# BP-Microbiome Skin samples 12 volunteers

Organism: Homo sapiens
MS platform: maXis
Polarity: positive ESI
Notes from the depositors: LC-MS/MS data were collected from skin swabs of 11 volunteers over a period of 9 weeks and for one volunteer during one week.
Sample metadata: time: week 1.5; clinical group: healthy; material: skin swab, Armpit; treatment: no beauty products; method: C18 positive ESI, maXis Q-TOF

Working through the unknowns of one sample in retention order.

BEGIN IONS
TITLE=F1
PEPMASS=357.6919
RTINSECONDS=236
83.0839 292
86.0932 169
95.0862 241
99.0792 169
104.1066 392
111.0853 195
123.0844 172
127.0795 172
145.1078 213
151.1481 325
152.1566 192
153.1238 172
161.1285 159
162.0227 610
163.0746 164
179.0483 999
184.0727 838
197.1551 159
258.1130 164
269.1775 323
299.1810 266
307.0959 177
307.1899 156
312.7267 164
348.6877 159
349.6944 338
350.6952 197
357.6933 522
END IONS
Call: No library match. No confident formula. Small ions: 151.1481 C11H19+, 104.1066 C5H14NO+, 95.0862 C7H11+.

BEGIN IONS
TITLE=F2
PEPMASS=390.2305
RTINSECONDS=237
93.0706 146 C7H9+
95.0855 149 C7H11+
107.0882 195
109.0998 166 C8H13+
122.0281 999 C3H8NO2S+
122.0500 249
123.1152 155 C9H15+
123.1307 212
127.0728 152
133.1092 215
138.0243 215
149.0956 180 C10H13O+
151.1181 384
152.1121 323
167.1051 243 C10H15O2+
167.1134 206
169.1239 427
170.1257 384
181.1234 177 C11H17O2+
233.1978 183
251.1995 157 C16H27O2+
267.1656 143
269.1970 155
313.8985 163
336.2281 166
357.2591 172
388.2175 283
390.2285 492 C19H36NO5S+ (precursor)
END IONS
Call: Best ion formula, uncertain: C19H36NO5S+. This scan alone may not settle the call.

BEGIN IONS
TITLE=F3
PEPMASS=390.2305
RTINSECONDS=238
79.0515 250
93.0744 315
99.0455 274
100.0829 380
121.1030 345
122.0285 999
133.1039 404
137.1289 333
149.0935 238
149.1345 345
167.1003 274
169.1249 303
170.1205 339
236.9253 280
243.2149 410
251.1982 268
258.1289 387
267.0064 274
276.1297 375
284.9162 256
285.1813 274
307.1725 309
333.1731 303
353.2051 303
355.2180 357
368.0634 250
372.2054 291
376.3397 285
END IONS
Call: Best ion formula, uncertain: C19H36NO5S+. This scan alone may not settle the call. Some main peaks are unassigned, so the spectrum may be mixed.

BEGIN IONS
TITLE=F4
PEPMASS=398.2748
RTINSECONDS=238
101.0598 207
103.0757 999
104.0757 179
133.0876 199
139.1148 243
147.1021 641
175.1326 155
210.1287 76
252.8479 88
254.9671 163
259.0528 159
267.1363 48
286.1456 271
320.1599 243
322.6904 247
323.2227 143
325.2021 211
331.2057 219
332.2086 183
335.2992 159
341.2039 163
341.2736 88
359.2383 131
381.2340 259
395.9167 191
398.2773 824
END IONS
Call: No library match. Tentative formulas, best first: C18H40NO8+ (45% of fragment height).

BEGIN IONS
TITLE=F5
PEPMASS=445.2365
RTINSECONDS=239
131.0861 184 C10H11+
133.0806 188 C5H13N2S+
145.0598 239 C5H9N2O3+
149.0963 380 C10H13O+
162.0243 247
163.0292 196
167.1080 231 C10H15O2+
171.0967 188
179.0487 924
190.0988 243
197.0679 266
203.1589 157 C10H23N2S+
212.1361 266
231.1772 278 C13H27OS+
293.2134 168
326.1850 208
337.0997 259
359.0422 204
359.1665 188
377.1924 188 C20H29N2O3S+ loss of CH8O3
383.2082 235
391.2589 357
427.2312 215
427.2790 192
428.2249 184
443.2246 368
443.2977 196
445.2389 999 C21H37N2O6S+ (precursor)
END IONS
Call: Ion C21H37N2O6S+, likely [M+H]+ of C21H36N2O6S; structure open. This scan alone may not settle the call.

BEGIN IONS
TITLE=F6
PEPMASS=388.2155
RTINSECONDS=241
91.0564 226 C4H11S+
99.0791 212 C6H11O+
107.0875 110
122.0278 304 C3H8NO2S+
129.0584 157
131.0841 98 C10H11+
134.1032 106
135.0797 98 C9H11O+
149.0969 361 C10H13O+
151.1115 226 C10H15O+
155.1119 98
160.0780 129 C7H14NOS+
167.1057 122 C10H15O2+
189.1683 163 C11H25S+
231.1760 209
249.1862 497
250.1908 103
266.2987 116
267.1954 425 C16H27O3+
267.2404 169
268.1969 219
313.0327 106
325.1964 98
327.0690 103
363.2623 115
370.1985 118
373.2199 143
388.2133 999 C19H34NO5S+ (precursor)
END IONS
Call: Best ion formula, uncertain: C19H34NO5S+.

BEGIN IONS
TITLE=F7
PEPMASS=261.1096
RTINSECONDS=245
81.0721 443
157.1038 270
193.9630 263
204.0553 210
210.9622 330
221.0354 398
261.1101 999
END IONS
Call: Best ion formula, uncertain: C13H18NaO4+. Another ion of the same compound would help confirm this.

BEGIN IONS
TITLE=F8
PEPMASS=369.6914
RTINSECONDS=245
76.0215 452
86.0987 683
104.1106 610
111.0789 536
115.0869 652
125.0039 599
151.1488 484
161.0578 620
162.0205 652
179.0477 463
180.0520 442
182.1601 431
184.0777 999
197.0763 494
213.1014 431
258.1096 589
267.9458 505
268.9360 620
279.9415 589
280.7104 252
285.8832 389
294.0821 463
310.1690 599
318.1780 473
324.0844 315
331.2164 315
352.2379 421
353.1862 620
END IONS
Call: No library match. No confident formula. Small ions: 151.1488 C11H19+, 115.0869 C5H11N2O+.

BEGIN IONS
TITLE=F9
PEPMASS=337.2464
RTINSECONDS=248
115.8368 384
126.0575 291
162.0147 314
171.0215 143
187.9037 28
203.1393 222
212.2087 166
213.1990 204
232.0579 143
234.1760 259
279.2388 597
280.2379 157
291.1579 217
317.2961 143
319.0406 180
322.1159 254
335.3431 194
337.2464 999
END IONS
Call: Best ion formula, uncertain: C17H34N2NaO3+. This scan alone may not settle the call.

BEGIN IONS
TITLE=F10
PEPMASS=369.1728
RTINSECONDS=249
108.0908 145
131.0817 152
133.1031 439 C7H17S+
135.1160 261 C10H15+
145.1010 142 C11H13+
147.8966 166
157.0998 142 C12H13+
159.1201 325 C9H19S+
172.1201 128
173.1328 138 C13H17+
175.1064 147
182.1147 130
183.1189 183 C11H19S+
184.1161 154
185.1304 185
187.1499 152 C11H23S+
197.1317 458 C15H17+
211.1466 249 C16H19+
213.1635 439 C16H21+
214.1618 150
214.1699 135
244.2081 154
253.1939 999
254.1948 180
271.2034 382 C19H27O+ loss of H2O4S
311.1274 138
351.1638 249 C19H27O4S+ loss of H2O
369.1709 154 C19H29O5S+ (precursor)
END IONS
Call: Tentatively dehydroepiandrosterone sulfate, CC12CCC3C(CC=C4CC(OS(=O)(=O)O)CCC43C)C1CCC2=O (C19H28O5S, [M+H]+).
Possible structures for C19H28O5S [M+H]+ (probability): dehydroepiandrosterone sulfate, CC12CCC3C(CC=C4CC(OS(=O)(=O)O)CCC43C)C1CCC2=O: 0.56; CC1CC2C(CC=C3CC(OS(=O)(=O)O)CCC32C)C2CCC(=O)C12: 0.07; CC12CCC3C(CC=C4CC(OSOOO)CCC43C)C1CCC2=O: 0.04; not listed: 0.33

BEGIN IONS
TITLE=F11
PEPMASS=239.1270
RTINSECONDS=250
105.0324 245 C7H5O+
106.0338 119
106.0850 147
163.0745 999 C10H11O2+ loss of C3H8O2
178.0863 109
184.0918 158
205.0904 112
END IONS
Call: Ion C13H19O4+, likely [M+H]+ of C13H18O4; structure open. This scan alone may not settle the call.
Possible structures for C13H18O4 [M+H]+ (probability): 1-(2-hydroxypropoxy)propan-2-yl benzoate, CC(O)COCC(C)OC(=O)c1ccccc1: 0.17; 1-(1-hydroxypropan-2-yloxy)propan-2-yl benzoate, CC(CO)OCC(C)OC(=O)c1ccccc1: 0.08; 2-(2-hydroxypropoxy)propyl benzoate, CC(O)COC(C)COC(=O)c1ccccc1: 0.08; 3-(3-hydroxypropoxy)propyl benzoate, O=C(OCCCOCCCO)c1ccccc1: 0.05; 2-(1-hydroxypropan-2-yloxy)propyl benzoate, CC(CO)OC(C)COC(=O)c1ccccc1: 0.04; not listed: 0.58

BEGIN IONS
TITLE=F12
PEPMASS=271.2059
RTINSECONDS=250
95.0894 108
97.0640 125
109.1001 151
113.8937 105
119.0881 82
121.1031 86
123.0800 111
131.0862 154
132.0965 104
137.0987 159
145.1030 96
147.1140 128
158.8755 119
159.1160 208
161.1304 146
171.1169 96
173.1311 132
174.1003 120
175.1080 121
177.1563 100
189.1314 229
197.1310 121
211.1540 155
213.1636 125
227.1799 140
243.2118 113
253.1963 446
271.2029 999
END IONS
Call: Ion formula C19H27O+; adduct and structure open.

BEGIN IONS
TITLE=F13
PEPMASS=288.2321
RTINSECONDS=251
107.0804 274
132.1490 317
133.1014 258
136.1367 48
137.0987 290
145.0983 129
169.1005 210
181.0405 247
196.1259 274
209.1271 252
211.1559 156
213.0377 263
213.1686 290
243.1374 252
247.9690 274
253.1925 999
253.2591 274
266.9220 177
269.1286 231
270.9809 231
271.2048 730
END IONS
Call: Ion formula C19H30NO+; adduct and structure open. Some main peaks are unassigned, so the spectrum may be mixed.

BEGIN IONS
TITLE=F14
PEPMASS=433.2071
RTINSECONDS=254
105.9274 10
111.0444 80 C6H7O2+
125.8924 12
129.0553 15
131.0475 11
155.0704 435 C8H11O3+
156.0748 21
157.0762 11
157.1039 10
173.0807 153 C8H13O4+
174.0834 12
175.0748 11
199.0970 26 C10H15O4+
213.1203 11
217.1066 156 C10H17O5+
217.1427 16
218.1093 12
227.1222 11
243.1188 12
245.1378 11
261.1331 53 C12H21O6+
265.1012 10
306.2674 12
345.1558 25 C16H25O8+ loss of C4H8O2
389.1791 69 C18H29O9+ loss of C2H4O
401.2188 13
415.1027 10
433.2070 999 C20H33O10+ (precursor)
END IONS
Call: Tentatively 1,4,7,14,17,20-hexaoxacyclohexacosane-8,13,21,26-tetrone, O=C1CCCCC(=O)OCCOCCOC(=O)CCCCC(=O)OCCOCCO1 (C20H32O10, [M+H]+).
Possible structures for C20H32O10 [M+H]+ (probability): 1,4,7,14,17,20-hexaoxacyclohexacosane-8,13,21,26-tetrone, O=C1CCCCC(=O)OCCOCCOC(=O)CCCCC(=O)OCCOCCO1: 0.64; not listed: 0.36

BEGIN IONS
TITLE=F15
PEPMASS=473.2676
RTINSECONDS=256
91.9024 137
99.0831 174
117.0896 141 C6H13O2+
121.0614 133 C3H9N2O3+
123.1196 156
135.1318 133
141.1243 148
162.0233 210 C5H8NO3S+
163.1155 154 C8H19OS+
164.0970 137
171.1071 154
175.1510 225 C10H23S+
179.0487 950
179.1472 165
180.0493 206
195.1332 260 C7H19N2O4+
221.1566 152 C11H25O2S+
259.2020 154 C13H27N2O3+
269.0828 137 C13H17O4S+
277.2157 272 C18H29O2+
279.2269 129 C13H31N2O4+
280.2343 152
285.0906 146 C12H17N2O4S+
295.2289 225
310.0955 137
427.1736 131
455.2516 148
473.2682 999 C23H41N2O6S+ (precursor)
END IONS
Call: Best ion formula, uncertain: C23H41N2O6S+.

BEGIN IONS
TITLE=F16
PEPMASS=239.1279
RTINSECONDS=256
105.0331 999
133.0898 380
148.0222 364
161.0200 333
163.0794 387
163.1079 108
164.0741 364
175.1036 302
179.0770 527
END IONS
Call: Ion formula C13H19O4+; adduct and structure open. This scan alone may not settle the call. Some main peaks are unassigned, so the spectrum may be mixed.

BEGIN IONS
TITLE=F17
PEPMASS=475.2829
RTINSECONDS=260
95.0864 269 C7H11+
97.0652 141 C6H9O+
99.1147 107
106.0706 111
109.0995 105
133.1008 175 C10H13+
135.1252 119
137.1033 117
137.1335 127 C10H17+
139.1124 121 C9H15O+
161.1336 151 C12H17+
162.0240 482
162.0483 133
162.1398 133
179.0472 999 C5H11N2O3S+
179.0861 123
179.1441 255 C12H19O+
179.1728 109
180.1385 107 C11H18NO+
197.1532 141 C12H21O2+
205.9253 131
276.8998 117
277.0620 107
279.2280 283 C13H31N2O4+
323.2226 115
429.2223 117
439.3220 129
475.2823 742 C23H43N2O6S+ (precursor)
END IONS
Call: Ion C23H43N2O6S+, likely [M+H]+ of C23H42N2O6S; structure open. This scan alone may not settle the call.

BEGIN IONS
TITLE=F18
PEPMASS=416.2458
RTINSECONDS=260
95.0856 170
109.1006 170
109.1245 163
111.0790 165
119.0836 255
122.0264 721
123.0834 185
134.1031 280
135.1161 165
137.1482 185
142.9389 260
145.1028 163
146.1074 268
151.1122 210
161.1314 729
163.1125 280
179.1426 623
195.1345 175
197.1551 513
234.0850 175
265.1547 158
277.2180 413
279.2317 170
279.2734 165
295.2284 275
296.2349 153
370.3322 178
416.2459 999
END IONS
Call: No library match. No confident formula. Small ions: 95.0856 C7H11+.

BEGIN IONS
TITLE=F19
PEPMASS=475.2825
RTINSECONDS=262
76.0239 51
79.0108 30
93.0717 58
95.0849 63 C7H11+
105.0724 30
109.1058 29
113.0973 42 C7H13O+
119.0849 44 C9H11+
123.1373 30
135.1157 35
137.1331 43 C10H17+
144.0074 41
161.1307 219
162.0226 285 C5H8NO3S+
162.1336 36
163.0231 50
164.9175 59
175.1431 32
179.0491 999
179.1425 129 C12H19O+
180.0527 102
181.0477 98 C9H9O4+
197.1525 114 C12H21O2+
198.1593 32
279.2322 88 C18H31O2+
280.2380 41
457.2748 45 C23H41N2O5S+ loss of H2O
475.2819 550 C23H43N2O6S+ (precursor)
END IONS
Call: Ion C23H43N2O6S+, likely [M+H]+ of C23H42N2O6S; structure open.
